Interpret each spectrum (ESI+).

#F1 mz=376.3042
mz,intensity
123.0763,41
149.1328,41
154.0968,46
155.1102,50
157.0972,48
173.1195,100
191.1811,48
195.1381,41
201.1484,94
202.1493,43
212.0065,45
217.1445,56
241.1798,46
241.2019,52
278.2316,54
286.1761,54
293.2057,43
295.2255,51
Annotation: Tentative composition C20H42NO5+. A better scan would help confirm this. Much of the strong signal is not assigned to this ion. RT 5.2 min.

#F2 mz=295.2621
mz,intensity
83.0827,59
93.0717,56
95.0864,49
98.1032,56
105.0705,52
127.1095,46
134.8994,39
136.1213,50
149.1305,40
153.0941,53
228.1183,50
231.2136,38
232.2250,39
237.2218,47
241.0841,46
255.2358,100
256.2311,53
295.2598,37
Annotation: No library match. Formula: undetermined. Small ions: 95.0864 C7H11+. RT 7.4 min.

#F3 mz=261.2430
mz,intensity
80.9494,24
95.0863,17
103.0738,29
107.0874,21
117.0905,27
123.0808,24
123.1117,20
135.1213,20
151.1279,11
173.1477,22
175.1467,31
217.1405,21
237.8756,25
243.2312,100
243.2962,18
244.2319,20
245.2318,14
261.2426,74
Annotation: Tentative composition C15H33O3+. Another ion of the same compound would help confirm this. RT 7.6 min.

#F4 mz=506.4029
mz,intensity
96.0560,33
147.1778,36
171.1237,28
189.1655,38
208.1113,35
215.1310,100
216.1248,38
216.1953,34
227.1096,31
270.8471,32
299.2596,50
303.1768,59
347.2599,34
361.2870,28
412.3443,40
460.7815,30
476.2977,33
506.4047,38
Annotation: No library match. Formula: undetermined. RT 7.8 min.

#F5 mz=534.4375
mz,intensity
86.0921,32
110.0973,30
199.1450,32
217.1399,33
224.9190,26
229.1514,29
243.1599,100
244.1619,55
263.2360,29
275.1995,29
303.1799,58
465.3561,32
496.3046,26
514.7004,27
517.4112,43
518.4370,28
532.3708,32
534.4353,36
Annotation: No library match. Formula: undetermined. Mass differences fit NH3 to 517.4112. Small ions: 110.0973 C7H12N+. RT 8.7 min.

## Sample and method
Sample origin: Homo sapiens
MS platform: maXis
Study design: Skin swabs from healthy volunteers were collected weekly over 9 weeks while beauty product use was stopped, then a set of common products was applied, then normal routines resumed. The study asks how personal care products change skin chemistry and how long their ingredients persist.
Time: week 8
Method: C18 positive ESI, maXis Q-TOF
Treatment: personal products resumed
Material: skin swab, Face
Clinical group: healthy
Dataset: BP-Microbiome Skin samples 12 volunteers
